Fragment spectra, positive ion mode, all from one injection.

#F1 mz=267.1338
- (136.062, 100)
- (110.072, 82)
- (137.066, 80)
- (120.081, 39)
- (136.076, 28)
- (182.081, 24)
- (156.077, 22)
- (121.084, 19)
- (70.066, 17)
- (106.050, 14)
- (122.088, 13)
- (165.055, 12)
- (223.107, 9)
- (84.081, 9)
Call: Ion formula probably C13H19N2O4+. Eluted at 2.8 min.

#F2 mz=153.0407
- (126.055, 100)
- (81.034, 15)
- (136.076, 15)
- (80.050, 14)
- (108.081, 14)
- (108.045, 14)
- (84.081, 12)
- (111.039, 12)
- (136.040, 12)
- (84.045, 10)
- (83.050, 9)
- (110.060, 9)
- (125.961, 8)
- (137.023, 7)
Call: Ion formula probably C5H5N4O2+. A better scan would help confirm this. Much of the strong signal is not assigned to this ion. Eluted at 2.5 min.

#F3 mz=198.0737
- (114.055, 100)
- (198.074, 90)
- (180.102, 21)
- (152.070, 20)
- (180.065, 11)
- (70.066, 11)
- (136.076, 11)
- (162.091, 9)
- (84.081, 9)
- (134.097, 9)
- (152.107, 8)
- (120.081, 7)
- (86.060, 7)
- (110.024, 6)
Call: Likely formula C7H13NO4 ([M+Na]+, ion C7H13NNaO4+). A better scan would help confirm this. Estimated probability 0.78. Eluted at 2.8 min.
Annotated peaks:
  m/z 70.066 C4H8N+
  m/z 84.081 C5H10N+
  m/z 86.060 C4H8NO+
  m/z 110.024 C5H4NO2+ loss of C2H9NaO2
  m/z 114.055 C5H8NO2+ loss of C2H5NaO2
  m/z 198.074 precursor

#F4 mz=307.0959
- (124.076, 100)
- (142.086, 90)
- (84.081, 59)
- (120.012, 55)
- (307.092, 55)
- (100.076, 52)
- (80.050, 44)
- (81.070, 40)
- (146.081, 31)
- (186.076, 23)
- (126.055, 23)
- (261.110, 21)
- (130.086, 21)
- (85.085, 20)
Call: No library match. Candidate ion formulas, none certain: C11H19N2O6S+ 0.62. Top candidate: [M+H]+ of C11H18N2O6S. Under C11H19N2O6S+: peaks explained: 261.110 C10H17N2O6+, 186.076 C8H12NO4+, 146.081 C6H12NO3+, 142.086 C7H12NO2+, 130.086 C6H12NO2+, 126.055 C6H8NO2+, 124.076 C7H10NO+, 120.012 C3H6NO2S+, 100.076 C5H10NO+, 84.081 C5H10N+, 81.070 C6H9+, 80.050 C5H6N+. Eluted at 2.4 min.

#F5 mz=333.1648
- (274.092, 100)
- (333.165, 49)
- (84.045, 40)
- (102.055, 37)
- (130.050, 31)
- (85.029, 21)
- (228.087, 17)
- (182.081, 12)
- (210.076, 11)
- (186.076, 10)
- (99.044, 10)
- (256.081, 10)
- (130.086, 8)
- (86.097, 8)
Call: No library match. No formula scored well. Mass differences fit C3H9N to 274.092. Fragments with one fitting formula: 130.086 C6H12NO2+, 130.050 C5H8NO3+, 102.055 C4H8NO2+, 99.044 C5H7O2+, 86.097 C5H12N+, 85.029 C4H5O2+, 84.045 C4H6NO+. Often a marker: 84.045 (glutamate or glutamine fragment); isomers are possible. Eluted at 2.5 min.

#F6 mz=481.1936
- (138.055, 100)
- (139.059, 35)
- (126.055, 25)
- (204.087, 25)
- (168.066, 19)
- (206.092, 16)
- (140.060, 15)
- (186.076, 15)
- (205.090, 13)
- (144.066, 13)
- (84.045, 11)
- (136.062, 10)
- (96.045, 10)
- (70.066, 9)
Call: [M+H-H2O]+ of C19H32N2O13; a weak lead is (NAG)(NAM)-None, CC(=O)NC1C(OC2C(CO)OC(O)C(NC(C)=O)C2OC(C)C(=O)O)OC(CO)C(O)C1O or something close to it. What was isolated is the M+2 isotope of that ion. Estimated probability 0.68. Eluted at 2.6 min.

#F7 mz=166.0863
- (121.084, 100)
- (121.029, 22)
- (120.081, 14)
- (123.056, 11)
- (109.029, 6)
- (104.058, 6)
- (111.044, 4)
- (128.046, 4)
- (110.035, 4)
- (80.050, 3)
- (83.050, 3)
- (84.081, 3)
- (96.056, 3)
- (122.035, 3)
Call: Ion formula C9H12NO2+; adduct and structure open. Much of the strong signal is not assigned to this ion. Eluted at 2.5 min.

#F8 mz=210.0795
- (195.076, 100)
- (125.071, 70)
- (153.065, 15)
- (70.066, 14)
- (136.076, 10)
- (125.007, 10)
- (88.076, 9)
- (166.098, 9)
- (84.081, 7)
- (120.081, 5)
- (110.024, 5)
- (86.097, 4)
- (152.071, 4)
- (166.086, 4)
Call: Ion formula probably C7H16NO4S+. A better scan would help confirm this. Much of the strong signal is not assigned to this ion. Eluted at 2.7 min.

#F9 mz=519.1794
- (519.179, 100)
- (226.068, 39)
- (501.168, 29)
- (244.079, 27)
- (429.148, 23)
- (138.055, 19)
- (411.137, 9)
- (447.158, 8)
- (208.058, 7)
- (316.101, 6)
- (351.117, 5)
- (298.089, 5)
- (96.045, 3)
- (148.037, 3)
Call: [M+Na]+ of C19H32N2O13, probably (NAG)(NAM)-None, CC(=O)NC1C(OC2C(CO)OC(O)C(NC(C)=O)C2OC(C)C(=O)O)OC(CO)C(O)C1O. Class: Organooxygen compounds. Estimated probability 0.73. Eluted at 2.7 min.
Annotated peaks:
  m/z 96.045 C5H6NO+
  m/z 138.055 C7H8NO2+
  m/z 148.037 C6H7NNaO2+
  m/z 208.058 C8H11NNaO4+
  m/z 226.068 C8H13NNaO5+
  m/z 244.079 C8H15NNaO6+
  m/z 298.089 C11H17NNaO7+
  m/z 316.101 C11H19NNaO8+
  m/z 351.117 C14H20N2NaO7+
  m/z 411.137 C16H24N2NaO9+
  m/z 519.179 precursor
Structure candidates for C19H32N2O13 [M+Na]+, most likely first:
  (NAG)(NAM)-None, CC(=O)NC1C(OC2C(CO)OC(O)C(NC(C)=O)C2OC(C)C(=O)O)OC(CO)C(O)C1O 73%
  CC(=O)NC(C=O)C(OC(C)C(=O)O)C(OC1OC(CO)C(O)C(O)C1NC(C)=O)C(O)CO 10%
  beta-MurNAc-(1->4)-GlcpNAc, CC(=O)NC1C(O)OC(CO)C(OC2OC(CO)C(O)C(OC(C)C(=O)O)C2NC(C)=O)C1O 3%
  other 14%

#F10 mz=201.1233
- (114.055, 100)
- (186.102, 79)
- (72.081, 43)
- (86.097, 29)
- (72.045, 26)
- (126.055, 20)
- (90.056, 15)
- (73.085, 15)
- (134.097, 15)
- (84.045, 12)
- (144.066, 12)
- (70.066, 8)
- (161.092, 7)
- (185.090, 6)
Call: Ion formula probably C9H17N2O3+. Estimated probability 0.89. Eluted at 2.5 min.
Annotated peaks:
  m/z 70.066 C4H8N+
  m/z 72.045 C3H6NO+
  m/z 72.081 C4H10N+
  m/z 84.045 C4H6NO+
  m/z 86.097 C5H12N+
  m/z 90.056 C3H8NO2+
  m/z 114.055 C5H8NO2+ loss of C4H9NO
  m/z 126.055 C6H8NO2+ loss of C3H9NO
  m/z 144.066 C6H10NO3+ loss of C3H7N
  m/z 161.092 C6H13N2O3+ loss of C3H4

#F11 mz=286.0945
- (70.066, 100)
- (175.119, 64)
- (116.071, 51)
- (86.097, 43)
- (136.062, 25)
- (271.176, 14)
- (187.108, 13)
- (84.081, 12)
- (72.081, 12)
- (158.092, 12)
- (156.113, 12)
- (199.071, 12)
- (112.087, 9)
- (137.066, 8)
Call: Likely formula C10H12FN5O4 ([M+H]+, ion C10H13FN5O4+). Class: Purine nucleosides. A better scan would help confirm this. Estimated probability 0.88. Eluted at 2.5 min.
Annotated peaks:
  m/z 70.066 C4H8N+
  m/z 72.081 C4H10N+
  m/z 84.081 C5H10N+
  m/z 112.087 C5H10N3+
  m/z 116.071 C5H10NO2+
  m/z 136.062 C5H6N5+
  m/z 158.092 C6H12N3O2+
  m/z 199.071 C8H11N2O4+ loss of C2H2FN3
Structure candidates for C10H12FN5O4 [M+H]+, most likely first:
  Nc1ncnc2c1ncn2C1OC(F)(CO)C(O)C1O 6%
  Nc1ncnc2c1ncn2C1OC(COF)C(O)C1O 5%
  Nc1ncnc2c1ncn2C1OC(CO)C(OF)C1O 4%
  Nc1ncnc2c1ncn2C1OC(C(O)F)C(O)C1O 4%
  other 81%

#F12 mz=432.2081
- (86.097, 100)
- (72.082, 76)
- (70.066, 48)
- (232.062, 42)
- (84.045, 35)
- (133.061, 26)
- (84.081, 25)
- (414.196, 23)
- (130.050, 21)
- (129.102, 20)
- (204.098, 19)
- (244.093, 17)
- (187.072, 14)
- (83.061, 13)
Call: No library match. No formula scored well. Fragments with one fitting formula: 130.050 C5H8NO3+, 129.102 C6H13N2O+, 86.097 C5H12N+, 84.081 C5H10N+, 84.045 C4H6NO+, 83.061 C4H7N2+, 70.066 C4H8N+. Often a marker: 86.097 (leucine or isoleucine immonium), 84.081 (lysine or pipecolate immonium), 84.045 (glutamate or glutamine fragment); isomers are possible. Eluted at 2.5 min.

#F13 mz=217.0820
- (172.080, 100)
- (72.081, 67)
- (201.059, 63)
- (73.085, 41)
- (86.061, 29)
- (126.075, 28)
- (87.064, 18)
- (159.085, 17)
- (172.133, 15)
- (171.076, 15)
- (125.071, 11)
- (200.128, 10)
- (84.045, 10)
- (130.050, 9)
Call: Ion formula C8H13N2O5+; adduct and structure open. A better scan would help confirm this. Much of the strong signal is not assigned to this ion. Eluted at 2.4 min.

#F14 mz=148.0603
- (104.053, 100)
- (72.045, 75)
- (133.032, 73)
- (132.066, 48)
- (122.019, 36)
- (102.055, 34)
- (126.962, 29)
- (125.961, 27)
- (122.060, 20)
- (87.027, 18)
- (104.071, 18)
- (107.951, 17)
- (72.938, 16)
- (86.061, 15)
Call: Ion formula probably C5H10NO4+. Much of the strong signal is not assigned to this ion. Eluted at 2.7 min.

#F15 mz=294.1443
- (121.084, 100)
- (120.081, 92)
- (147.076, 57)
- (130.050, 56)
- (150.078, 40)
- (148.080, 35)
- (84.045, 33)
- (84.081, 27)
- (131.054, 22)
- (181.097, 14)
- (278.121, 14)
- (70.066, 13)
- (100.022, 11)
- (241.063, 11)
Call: [M+H]+ of C14H19N3O4; probably Phe-Gln, NC(=O)CCC(NC(=O)C(N)Cc1ccccc1)C(=O)O or a near isomer. Class: Carboxylic acids and derivatives. Estimated probability 0.70. Eluted at 2.8 min.
Annotated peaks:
  m/z 70.066 C4H8N+
  m/z 84.045 C4H6NO+
  m/z 84.081 C5H10N+
  m/z 120.081 C8H10N+
  m/z 130.050 C5H8NO3+
  m/z 147.076 C5H11N2O3+
  m/z 181.097 C9H13N2O2+

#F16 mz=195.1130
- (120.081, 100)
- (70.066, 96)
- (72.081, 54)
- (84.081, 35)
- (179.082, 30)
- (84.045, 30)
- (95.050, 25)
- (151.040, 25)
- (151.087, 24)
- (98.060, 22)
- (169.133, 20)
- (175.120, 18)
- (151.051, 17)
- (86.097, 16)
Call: Ion formula probably C10H15N2O2+. A better scan would help confirm this. Estimated probability 0.82. Eluted at 2.6 min.
Annotated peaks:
  m/z 70.066 C4H8N+
  m/z 72.081 C4H10N+
  m/z 84.045 C4H6NO+
  m/z 84.081 C5H10N+
  m/z 86.097 C5H12N+
  m/z 95.050 C6H7O+
  m/z 98.060 C5H8NO+ loss of C5H7NO
  m/z 120.081 C8H10N+ loss of C2H5NO2
  m/z 151.051 C7H7N2O2+ loss of C3H8
  m/z 151.087 C8H11N2O+ loss of C2H4O
  m/z 179.082 C9H11N2O2+ loss of CH4

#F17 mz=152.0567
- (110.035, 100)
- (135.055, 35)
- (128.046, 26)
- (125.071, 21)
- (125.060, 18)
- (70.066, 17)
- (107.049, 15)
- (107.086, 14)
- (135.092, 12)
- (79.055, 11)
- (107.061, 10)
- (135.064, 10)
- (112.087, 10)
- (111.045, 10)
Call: Ion formula C5H6N5O+; adduct and structure open. Much of the strong signal is not assigned to this ion. Eluted at 2.6 min.

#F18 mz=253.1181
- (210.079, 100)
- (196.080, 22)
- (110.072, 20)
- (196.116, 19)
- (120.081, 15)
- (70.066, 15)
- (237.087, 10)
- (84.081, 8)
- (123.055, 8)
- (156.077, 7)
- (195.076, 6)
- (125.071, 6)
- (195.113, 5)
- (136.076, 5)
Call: Ion formula probably C12H17N2O4+. This ion alone may not settle the call. Much of the strong signal is not assigned to this ion. Eluted at 2.5 min.

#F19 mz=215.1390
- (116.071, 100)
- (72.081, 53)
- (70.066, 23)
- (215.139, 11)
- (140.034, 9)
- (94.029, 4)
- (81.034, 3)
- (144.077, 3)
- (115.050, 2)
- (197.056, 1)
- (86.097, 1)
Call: [M+H]+ of C10H18N2O3; probably Valylproline, CC(C)C(N)C(=O)N1CCCC1C(=O)O or a near isomer. Class: Carboxylic acids and derivatives. Estimated probability 0.76. Eluted at 2.5 min.
Annotated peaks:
  m/z 70.066 C4H8N+
  m/z 72.081 C4H10N+
  m/z 94.029 C5H4NO+
  m/z 116.071 C5H10NO2+ loss of C5H9NO
  m/z 215.139 precursor
Structure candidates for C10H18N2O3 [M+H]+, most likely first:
  Valylproline, CC(C)C(N)C(=O)N1CCCC1C(=O)O 76%
  other 24%

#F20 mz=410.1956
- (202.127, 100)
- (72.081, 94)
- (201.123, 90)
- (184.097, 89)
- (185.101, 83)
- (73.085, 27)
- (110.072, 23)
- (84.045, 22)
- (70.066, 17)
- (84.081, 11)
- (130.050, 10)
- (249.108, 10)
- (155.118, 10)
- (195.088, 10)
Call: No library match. Candidate ion formulas, none certain: C16H32N3O7S+ 0.08. Fragments with one fitting formula: 110.072 C5H8N3+, 84.081 C5H10N+, 84.045 C4H6NO+, 72.081 C4H10N+. Often a marker: 110.072 (histidine immonium), 84.045 (glutamate or glutamine fragment); isomers are possible. Eluted at 2.5 min.

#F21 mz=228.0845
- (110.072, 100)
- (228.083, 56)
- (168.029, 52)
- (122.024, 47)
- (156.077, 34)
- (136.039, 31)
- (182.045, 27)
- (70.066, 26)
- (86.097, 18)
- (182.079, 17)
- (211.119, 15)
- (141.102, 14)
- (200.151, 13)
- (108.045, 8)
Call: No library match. No formula scored well. Mass differences fit CH2O2 to 182.079. Fragments with one fitting formula: 156.077 C6H10N3O2+, 110.072 C5H8N3+, 86.097 C5H12N+, 70.066 C4H8N+. Often a marker: 110.072 (histidine immonium), 86.097 (leucine or isoleucine immonium), 70.066 (proline immonium); isomers are possible. Eluted at 2.6 min.

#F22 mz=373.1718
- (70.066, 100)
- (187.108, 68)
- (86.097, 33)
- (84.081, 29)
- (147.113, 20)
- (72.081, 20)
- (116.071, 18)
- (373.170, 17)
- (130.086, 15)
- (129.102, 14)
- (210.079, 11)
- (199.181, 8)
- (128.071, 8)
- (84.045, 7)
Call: Likely formula C15H24N4O7 ([M+H]+, ion C15H25N4O7+). A better scan would help confirm this. Estimated probability 0.76. Eluted at 2.7 min.
Annotated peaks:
  m/z 70.066 C4H8N+
  m/z 72.081 C4H10N+
  m/z 84.045 C4H6NO+
  m/z 84.081 C5H10N+
  m/z 86.097 C5H12N+
  m/z 116.071 C5H10NO2+
  m/z 128.071 C6H10NO2+
  m/z 129.102 C6H13N2O+
  m/z 130.086 C6H12NO2+
  m/z 147.113 C6H15N2O2+
  m/z 187.108 C8H15N2O3+
  m/z 199.181 C11H23N2O+
  m/z 210.079 C13H10N2O+•
  m/z 373.170 precursor
Structure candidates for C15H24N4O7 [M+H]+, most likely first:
  Gln-Pro-Glu, NC(=O)CCC(N)C(=O)N1CCCC1C(=O)NC(CCC(=O)O)C(=O)O 27%
  other 73%

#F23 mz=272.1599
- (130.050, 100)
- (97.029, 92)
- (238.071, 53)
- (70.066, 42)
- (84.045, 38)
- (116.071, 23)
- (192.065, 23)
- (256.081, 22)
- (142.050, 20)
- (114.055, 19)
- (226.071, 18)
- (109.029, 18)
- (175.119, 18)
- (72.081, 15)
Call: [M+H]+ of C12H21N3O4; a weak lead is Gly-Pro-Val, CC(C)C(NC(=O)C1CCCN1C(=O)CN)C(=O)O or something close to it. Class: Polypeptides. A better scan would help confirm this. Estimated probability 0.57. Eluted at 2.8 min.
Annotated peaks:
  m/z 70.066 C4H8N+
  m/z 72.081 C4H10N+
  m/z 84.045 C4H6NO+
  m/z 97.029 C5H5O2+
  m/z 109.029 C6H5O2+
  m/z 114.055 C5H8NO2+
  m/z 116.071 C5H10NO2+
  m/z 130.050 C5H8NO3+
  m/z 142.050 C6H8NO3+
Structure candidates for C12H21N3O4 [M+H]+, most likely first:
  Gly-Pro-Val, CC(C)C(NC(=O)C1CCCN1C(=O)CN)C(=O)O 57%
  other 43%

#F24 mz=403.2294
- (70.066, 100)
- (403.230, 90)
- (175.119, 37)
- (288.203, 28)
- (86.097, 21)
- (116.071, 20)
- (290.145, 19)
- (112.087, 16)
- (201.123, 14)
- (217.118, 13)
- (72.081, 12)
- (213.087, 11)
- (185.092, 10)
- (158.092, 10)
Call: Likely formula C16H30N6O6 ([M+H]+, ion C16H31N6O6+). Class: Polypeptides. A better scan would help confirm this. Estimated probability 0.81. Eluted at 2.5 min.
Annotated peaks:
  m/z 70.066 C4H8N+
  m/z 72.081 C4H10N+
  m/z 86.097 C5H12N+
  m/z 112.087 C5H10N3+
  m/z 116.071 C5H10NO2+
  m/z 158.092 C6H12N3O2+
  m/z 175.119 C6H15N4O2+
  m/z 185.092 C8H13N2O3+
  m/z 201.123 C9H17N2O3+
  m/z 213.087 C9H13N2O4+
  m/z 217.118 C9H17N2O4+
  m/z 288.203 C12H26N5O3+
  m/z 403.230 precursor
Structure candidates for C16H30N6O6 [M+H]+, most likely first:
  aspartylleucylarginine, CC(C)CC(NC(=O)C(N)CC(=O)O)C(=O)NC(CCCN=C(N)N)C(=O)O 24%
  Asp-Ile-Arg, CCC(C)C(NC(=O)C(N)CC(=O)O)C(=O)NC(CCCN=C(N)N)C(=O)O 8%
  other 68%

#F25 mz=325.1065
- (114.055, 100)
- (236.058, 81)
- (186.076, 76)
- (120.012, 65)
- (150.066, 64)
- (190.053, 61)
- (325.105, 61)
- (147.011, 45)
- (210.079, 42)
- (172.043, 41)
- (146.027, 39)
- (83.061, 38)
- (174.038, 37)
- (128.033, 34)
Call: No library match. No formula scored well. Fragments with one fitting formula: 150.066 C7H8N3O+, 114.055 C5H8NO2+, 83.061 C4H7N2+. Eluted at 2.7 min.

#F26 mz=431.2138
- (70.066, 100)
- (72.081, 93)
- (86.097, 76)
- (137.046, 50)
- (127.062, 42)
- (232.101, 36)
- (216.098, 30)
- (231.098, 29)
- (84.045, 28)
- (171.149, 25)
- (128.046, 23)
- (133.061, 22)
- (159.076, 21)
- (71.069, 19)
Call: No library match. No formula scored well. Fragments with one fitting formula: 171.149 C9H19N2O+, 159.076 C6H11N2O3+, 137.046 C5H5N4O+, 86.097 C5H12N+, 84.045 C4H6NO+, 70.066 C4H8N+. Often a marker: 86.097 (leucine or isoleucine immonium), 84.045 (glutamate or glutamine fragment), 70.066 (proline immonium); isomers are possible. Eluted at 2.8 min.

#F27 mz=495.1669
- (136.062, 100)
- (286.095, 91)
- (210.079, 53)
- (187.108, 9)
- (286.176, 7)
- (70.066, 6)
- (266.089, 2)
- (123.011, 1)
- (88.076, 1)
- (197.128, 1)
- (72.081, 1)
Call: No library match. No formula scored well. Fragments with one fitting formula: 136.062 C5H6N5+, 70.066 C4H8N+. Often a marker: 136.062 (protonated adenine); isomers are possible. Eluted at 2.4 min.

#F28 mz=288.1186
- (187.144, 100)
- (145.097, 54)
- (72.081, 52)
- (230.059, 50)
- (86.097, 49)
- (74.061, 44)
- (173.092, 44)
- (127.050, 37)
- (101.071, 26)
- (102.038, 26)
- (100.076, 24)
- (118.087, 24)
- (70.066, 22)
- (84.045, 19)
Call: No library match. No formula scored well. Fragments with one fitting formula: 173.092 C7H13N2O3+, 145.097 C6H13N2O2+, 127.050 C5H7N2O2+, 118.087 C5H12NO2+, 101.071 C4H9N2O+, 100.076 C5H10NO+, 86.097 C5H12N+, 84.045 C4H6NO+, 74.061 C3H8NO+, 72.081 C4H10N+, 70.066 C4H8N+. Often a marker: 86.097 (leucine or isoleucine immonium), 84.045 (glutamate or glutamine fragment), 70.066 (proline immonium); isomers are possible. Eluted at 2.7 min.

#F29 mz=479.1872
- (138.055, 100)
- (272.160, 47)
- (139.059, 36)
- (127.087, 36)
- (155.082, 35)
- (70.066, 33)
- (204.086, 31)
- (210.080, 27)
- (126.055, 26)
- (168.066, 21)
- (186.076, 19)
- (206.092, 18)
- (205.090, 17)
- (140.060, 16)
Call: [M+H-H2O]+ of C19H32N2O13; probably (NAG)(NAM)-None, CC(=O)NC1C(OC2C(CO)OC(O)C(NC(C)=O)C2OC(C)C(=O)O)OC(CO)C(O)C1O or a near isomer. Class: Organooxygen compounds. Estimated probability 0.74. Eluted at 2.7 min.
Annotated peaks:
  m/z 70.066 C4H8N+
  m/z 126.055 C6H8NO2+
  m/z 127.087 C6H11N2O+
  m/z 138.055 C7H8NO2+
  m/z 155.082 C7H11N2O2+
  m/z 168.066 C8H10NO3+
  m/z 186.076 C8H12NO4+
  m/z 204.086 C8H14NO5+
  m/z 205.090 C15H11N+•
  m/z 210.080 C13H10N2O+•
Structure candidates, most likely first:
  (NAG)(NAM)-None, CC(=O)NC1C(OC2C(CO)OC(O)C(NC(C)=O)C2OC(C)C(=O)O)OC(CO)C(O)C1O as [M+H-H2O]+ 12%
  (NAG)(anNAM)-None, CC(=O)NC1C(OC2C3COC(O3)C(NC(C)=O)C2OC(C)C(=O)O)OC(CO)C(O)C1O as [M+H]+ 4%
  other 84%

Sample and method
Sample origin: Streptomyces clavuligerus
Mass spectrometer: Q Exactive
Run details: extract: methanol; genotype: nocE overexpression
Project: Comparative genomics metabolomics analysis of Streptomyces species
